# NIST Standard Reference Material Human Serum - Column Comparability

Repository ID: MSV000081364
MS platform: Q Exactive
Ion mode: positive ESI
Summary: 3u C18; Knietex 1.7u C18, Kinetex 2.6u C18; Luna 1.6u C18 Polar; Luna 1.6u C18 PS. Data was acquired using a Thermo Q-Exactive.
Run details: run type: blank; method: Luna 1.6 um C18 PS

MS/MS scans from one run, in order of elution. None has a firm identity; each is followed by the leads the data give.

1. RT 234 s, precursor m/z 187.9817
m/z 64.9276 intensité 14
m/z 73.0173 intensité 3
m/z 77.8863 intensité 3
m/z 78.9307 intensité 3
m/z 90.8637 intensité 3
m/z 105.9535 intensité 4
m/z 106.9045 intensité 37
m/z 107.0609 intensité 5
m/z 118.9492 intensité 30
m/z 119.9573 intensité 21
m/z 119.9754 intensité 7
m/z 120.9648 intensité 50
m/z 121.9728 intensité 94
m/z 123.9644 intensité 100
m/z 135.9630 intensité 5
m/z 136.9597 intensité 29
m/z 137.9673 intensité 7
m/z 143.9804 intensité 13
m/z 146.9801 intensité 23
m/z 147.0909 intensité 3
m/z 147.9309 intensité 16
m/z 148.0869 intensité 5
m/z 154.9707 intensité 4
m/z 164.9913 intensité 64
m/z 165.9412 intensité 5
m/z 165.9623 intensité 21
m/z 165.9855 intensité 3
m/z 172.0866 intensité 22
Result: Likely inorganic or metal-containing ion. Confidence 0.80.

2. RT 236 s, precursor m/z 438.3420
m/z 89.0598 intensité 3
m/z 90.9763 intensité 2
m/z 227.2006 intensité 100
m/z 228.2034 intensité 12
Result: Tentatively CCCCCCCCCCCC(=O)OCCOCCOCCOCCOCCO or a related isomer (C22H44O7, [M+NH4]+). Class: Fatty Acyls. Confidence 0.52.
Assigned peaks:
m/z 227.2006 C14H27O2+
Candidates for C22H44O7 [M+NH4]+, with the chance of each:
CCCCCCCCCCCC(=O)OCCOCCOCCOCCOCCO 43%
not listed 57%

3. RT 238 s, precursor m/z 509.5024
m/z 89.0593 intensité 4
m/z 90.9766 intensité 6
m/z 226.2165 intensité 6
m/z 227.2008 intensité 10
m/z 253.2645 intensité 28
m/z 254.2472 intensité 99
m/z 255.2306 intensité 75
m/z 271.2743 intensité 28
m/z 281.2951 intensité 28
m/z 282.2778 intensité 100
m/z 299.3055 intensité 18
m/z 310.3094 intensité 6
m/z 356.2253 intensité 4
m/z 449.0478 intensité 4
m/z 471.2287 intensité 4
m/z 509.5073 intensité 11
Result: Likely formula C32H64N2O2 ([M+H]+, ion C32H65N2O2+). Confidence 0.90.
Assigned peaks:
m/z 226.2165 C14H28NO+
m/z 227.2008 C14H27O2+
m/z 253.2645 C16H33N2+
m/z 254.2472 C16H32NO+
m/z 255.2306 C16H31O2+
m/z 271.2743 C16H35N2O+
m/z 281.2951 C18H37N2+
m/z 282.2778 C18H36NO+
m/z 299.3055 C18H39N2O+
m/z 310.3094 C20H40NO+
m/z 509.5073 precursor
Candidates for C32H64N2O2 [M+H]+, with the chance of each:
N-[2-(tetradecanoylamino)ethyl]hexadecanamide, CCCCCCCCCCCCCCCC(=O)NCCNC(=O)CCCCCCCCCCCCC 50%
not listed 50%

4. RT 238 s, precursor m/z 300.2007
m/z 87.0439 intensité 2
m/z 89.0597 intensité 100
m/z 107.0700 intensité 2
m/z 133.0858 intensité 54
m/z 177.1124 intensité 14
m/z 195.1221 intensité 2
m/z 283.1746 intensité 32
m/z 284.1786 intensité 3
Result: [M+NH4]+ of C12H26O7; best candidate, uncertain: Hexaethylene glycol, OCCOCCOCCOCCOCCOCCO. Class: Organooxygen compounds. Confidence 0.53.
Assigned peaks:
m/z 89.0597 C4H9O2+
m/z 133.0858 C6H13O3+
m/z 283.1746 C12H27O7+ loss of NH3
Candidates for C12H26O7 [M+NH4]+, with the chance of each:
Hexaethylene glycol, OCCOCCOCCOCCOCCOCCO 53%
not listed 47%

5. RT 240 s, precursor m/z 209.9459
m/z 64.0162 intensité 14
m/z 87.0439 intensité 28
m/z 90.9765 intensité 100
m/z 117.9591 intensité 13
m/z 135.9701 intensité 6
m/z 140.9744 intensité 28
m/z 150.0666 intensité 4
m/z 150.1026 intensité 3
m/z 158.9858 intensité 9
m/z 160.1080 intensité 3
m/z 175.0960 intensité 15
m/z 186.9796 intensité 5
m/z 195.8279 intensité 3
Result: Likely inorganic or metal-containing ion. Confidence 0.80.

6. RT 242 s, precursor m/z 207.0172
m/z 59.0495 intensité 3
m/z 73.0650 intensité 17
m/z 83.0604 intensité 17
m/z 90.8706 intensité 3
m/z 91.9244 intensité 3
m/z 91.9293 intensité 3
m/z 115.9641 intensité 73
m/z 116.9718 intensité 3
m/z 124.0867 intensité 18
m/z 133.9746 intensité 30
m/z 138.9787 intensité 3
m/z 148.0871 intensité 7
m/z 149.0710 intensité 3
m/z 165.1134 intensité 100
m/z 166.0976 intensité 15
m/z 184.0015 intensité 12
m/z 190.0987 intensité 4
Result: Unknown.

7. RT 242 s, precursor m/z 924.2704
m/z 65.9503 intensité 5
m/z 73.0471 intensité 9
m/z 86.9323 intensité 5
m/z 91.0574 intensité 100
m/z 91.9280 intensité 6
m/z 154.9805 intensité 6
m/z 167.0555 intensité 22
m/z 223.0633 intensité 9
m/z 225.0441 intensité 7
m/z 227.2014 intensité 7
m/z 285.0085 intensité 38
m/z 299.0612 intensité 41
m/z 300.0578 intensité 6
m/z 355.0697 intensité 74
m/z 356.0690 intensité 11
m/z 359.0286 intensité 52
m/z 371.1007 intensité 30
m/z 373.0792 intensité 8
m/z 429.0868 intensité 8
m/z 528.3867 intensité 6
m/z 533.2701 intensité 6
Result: Likely siloxane background ion. Confidence 0.95.

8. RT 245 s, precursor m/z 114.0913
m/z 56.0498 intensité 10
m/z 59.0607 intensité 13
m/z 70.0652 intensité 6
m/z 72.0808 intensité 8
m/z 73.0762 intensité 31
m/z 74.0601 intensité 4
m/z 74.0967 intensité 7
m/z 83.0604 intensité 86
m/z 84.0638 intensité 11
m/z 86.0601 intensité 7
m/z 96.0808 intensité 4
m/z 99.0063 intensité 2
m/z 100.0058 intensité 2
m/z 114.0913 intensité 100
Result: Likely formula C6H11NO ([M+H]+, ion C6H12NO+).

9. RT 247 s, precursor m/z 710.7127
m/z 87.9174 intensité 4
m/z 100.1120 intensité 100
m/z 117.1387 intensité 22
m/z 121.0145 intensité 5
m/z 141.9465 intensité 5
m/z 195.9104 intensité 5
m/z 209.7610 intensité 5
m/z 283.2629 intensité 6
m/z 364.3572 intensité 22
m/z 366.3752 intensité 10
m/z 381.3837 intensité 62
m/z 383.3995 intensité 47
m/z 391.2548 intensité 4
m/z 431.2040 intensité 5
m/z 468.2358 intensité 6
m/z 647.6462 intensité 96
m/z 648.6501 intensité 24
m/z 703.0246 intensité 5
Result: Tentative formulas, best first: C44H92N3O3+ (73% of fragment height).

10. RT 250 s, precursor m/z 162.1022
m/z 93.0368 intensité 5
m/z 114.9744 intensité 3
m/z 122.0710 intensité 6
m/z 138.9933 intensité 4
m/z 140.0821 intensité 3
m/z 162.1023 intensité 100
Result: Likely formula C9H11N3 ([M+H]+, ion C9H12N3+).

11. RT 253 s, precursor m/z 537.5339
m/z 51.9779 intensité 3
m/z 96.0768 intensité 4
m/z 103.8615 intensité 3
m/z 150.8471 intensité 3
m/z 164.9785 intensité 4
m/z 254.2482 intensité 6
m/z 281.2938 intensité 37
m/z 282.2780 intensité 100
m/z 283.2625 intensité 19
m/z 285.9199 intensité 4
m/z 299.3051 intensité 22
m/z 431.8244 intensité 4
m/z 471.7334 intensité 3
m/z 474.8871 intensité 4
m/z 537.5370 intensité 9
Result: Tentatively N-[2-(hexadecanoylamino)ethyl]hexadecanamide, CCCCCCCCCCCCCCCC(=O)NCCNC(=O)CCCCCCCCCCCCCCC or a related isomer (C34H68N2O2, [M+H]+). Class: Fatty Acyls. Confidence 0.50.
Assigned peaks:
m/z 254.2482 C16H32NO+
m/z 281.2938 C18H37N2+
m/z 282.2780 C18H36NO+
m/z 283.2625 C18H35O2+
m/z 299.3051 C18H39N2O+
m/z 537.5370 precursor
Candidates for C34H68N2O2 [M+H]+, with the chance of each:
N-[2-(hexadecanoylamino)ethyl]hexadecanamide, CCCCCCCCCCCCCCCC(=O)NCCNC(=O)CCCCCCCCCCCCCCC 41%
2-hexyl-N-[2-(2-hexyldecanoylamino)ethyl]decanamide, CCCCCCCCC(CCCCCC)C(=O)NCCNC(=O)C(CCCCCC)CCCCCCCC 4%
not listed 55%

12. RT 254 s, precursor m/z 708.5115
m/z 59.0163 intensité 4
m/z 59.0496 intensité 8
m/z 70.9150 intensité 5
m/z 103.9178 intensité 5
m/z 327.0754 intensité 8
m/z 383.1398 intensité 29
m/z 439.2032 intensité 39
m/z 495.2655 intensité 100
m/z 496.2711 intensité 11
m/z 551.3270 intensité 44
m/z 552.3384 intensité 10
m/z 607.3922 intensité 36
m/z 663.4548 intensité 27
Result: Precursor loses C2H7N to 663.4548.

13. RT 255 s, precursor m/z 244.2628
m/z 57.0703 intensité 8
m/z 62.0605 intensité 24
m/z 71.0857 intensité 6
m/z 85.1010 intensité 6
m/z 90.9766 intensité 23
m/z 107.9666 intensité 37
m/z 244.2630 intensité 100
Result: Likely formula C15H33NO ([M+H]+, ion C15H34NO+).

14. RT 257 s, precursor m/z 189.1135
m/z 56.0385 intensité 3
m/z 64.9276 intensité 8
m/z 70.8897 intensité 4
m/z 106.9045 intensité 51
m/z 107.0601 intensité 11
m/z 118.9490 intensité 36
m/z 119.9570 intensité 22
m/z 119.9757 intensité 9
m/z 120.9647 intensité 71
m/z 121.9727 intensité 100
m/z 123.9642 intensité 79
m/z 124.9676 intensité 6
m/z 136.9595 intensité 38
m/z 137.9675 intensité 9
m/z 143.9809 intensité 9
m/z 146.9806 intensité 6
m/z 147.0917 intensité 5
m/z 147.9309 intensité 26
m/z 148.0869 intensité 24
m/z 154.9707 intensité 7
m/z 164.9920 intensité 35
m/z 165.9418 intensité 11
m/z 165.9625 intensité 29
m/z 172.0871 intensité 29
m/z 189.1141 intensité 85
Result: Best ion formula, uncertain: C10H13N4+. This scan alone may not settle the call. Much of the strong signal is not assigned to this ion.

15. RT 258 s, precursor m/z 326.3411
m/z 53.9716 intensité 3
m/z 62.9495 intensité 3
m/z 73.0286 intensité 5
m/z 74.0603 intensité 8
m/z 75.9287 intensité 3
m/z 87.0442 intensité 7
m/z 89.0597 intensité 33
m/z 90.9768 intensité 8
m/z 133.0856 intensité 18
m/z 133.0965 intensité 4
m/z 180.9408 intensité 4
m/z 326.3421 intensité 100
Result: Unassigned.

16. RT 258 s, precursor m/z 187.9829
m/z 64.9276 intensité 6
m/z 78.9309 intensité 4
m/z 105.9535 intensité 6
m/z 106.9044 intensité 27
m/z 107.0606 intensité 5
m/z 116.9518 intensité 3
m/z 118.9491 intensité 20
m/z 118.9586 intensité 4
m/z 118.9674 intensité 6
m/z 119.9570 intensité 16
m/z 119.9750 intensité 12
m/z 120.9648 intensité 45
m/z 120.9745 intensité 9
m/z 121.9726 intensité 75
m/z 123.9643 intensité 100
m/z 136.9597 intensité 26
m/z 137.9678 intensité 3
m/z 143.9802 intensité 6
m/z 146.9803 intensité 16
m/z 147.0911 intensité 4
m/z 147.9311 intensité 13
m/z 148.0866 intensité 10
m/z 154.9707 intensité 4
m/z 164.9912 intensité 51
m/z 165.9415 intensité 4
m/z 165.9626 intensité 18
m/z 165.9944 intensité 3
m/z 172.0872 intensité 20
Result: Likely inorganic or metal-containing ion. Confidence 0.80.

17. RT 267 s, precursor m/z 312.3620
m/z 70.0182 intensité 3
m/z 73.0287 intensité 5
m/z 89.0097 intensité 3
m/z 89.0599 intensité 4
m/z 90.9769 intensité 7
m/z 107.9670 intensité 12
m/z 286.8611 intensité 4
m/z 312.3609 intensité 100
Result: Unknown.

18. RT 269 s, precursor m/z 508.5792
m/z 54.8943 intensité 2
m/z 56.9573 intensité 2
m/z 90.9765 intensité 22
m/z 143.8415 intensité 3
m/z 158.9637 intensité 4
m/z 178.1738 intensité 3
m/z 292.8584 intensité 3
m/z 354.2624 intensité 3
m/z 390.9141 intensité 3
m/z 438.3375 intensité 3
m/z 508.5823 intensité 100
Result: Likely inorganic or metal-containing ion. Confidence 0.65.

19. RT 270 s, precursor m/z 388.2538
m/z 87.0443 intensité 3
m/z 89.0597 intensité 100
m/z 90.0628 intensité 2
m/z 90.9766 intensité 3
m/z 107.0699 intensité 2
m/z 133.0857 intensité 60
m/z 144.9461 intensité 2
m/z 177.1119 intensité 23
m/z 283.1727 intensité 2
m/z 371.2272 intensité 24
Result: [M+NH4]+ of C16H34O9; best candidate, uncertain: Octaethylene glycol, OCCOCCOCCOCCOCCOCCOCCOCCO. Confidence 0.53.
Assigned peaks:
m/z 89.0597 C4H9O2+
m/z 133.0857 C6H13O3+
m/z 177.1119 C8H17O4+
m/z 371.2272 C16H35O9+ loss of NH3
Candidates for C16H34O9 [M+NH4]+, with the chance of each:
Octaethylene glycol, OCCOCCOCCOCCOCCOCCOCCOCCO 53%
not listed 47%
